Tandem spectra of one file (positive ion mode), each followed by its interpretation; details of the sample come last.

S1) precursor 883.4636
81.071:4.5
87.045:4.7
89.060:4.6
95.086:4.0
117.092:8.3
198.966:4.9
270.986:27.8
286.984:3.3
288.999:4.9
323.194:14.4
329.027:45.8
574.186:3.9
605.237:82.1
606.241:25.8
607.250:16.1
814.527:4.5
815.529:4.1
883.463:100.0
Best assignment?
By mass alone: 89.060 C4H9O2+, 87.045 C4H7O2+, 81.071 C6H9+. Observed at 7.0 min.

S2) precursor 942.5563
79.055:31.1 "C6H7+"
81.071:77.1 "C6H9+"
83.086:20.8 "C6H11+"
87.045:22.6 "C4H7O2+"
89.061:26.4 "C4H9O2+"
93.071:24.5 "C7H9+"
95.087:59.5 "C7H11+"
102.069:61.0
105.071:17.1 "C8H9+"
107.086:24.7 "C8H11+"
115.077:18.3
117.092:76.3
119.087:31.8 "C9H11+"
121.102:16.1
124.082:28.7
131.087:21.2 "C10H11+"
133.087:25.7 "C6H13O3+"
133.102:18.3
135.118:22.5
179.145:19.8
277.220:19.3
363.098:19.5 "C18H20O6P+"
389.079:16.1
395.127:17.5
447.352:29.5 "C31H45NO+•"
587.255:29.9
588.257:27.1
604.257:17.3 "C20H47NO17P+"
631.220:100.0 "C24H42NO16P+•"
632.234:82.5 "C24H43NO16P+"
633.233:29.3
663.254:26.6
664.250:23.5
665.454:24.3 "C37H63NO9+•"
684.371:17.7 "C31H59NO13P+"
685.375:27.6 "C28H62O16P+"
What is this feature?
Tentative composition C45H85NO17P+. Estimated probability 0.58. Observed at 7.0 min.

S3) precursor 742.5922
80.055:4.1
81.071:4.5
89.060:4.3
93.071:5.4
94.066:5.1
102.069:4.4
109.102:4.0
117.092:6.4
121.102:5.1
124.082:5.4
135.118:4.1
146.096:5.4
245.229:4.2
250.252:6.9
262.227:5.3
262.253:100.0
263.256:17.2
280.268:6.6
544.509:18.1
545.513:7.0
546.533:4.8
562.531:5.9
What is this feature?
By mass alone: 94.066 C6H8N+, 93.071 C7H9+. Observed at 7.0 min.

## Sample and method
Source: Zea mays
Mass spectrometer: Q-Exactive
Preparation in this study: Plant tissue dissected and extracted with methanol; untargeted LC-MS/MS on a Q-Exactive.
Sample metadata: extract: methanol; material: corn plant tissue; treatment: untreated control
Title: Corn-Bacillus Interaction V
Keywords: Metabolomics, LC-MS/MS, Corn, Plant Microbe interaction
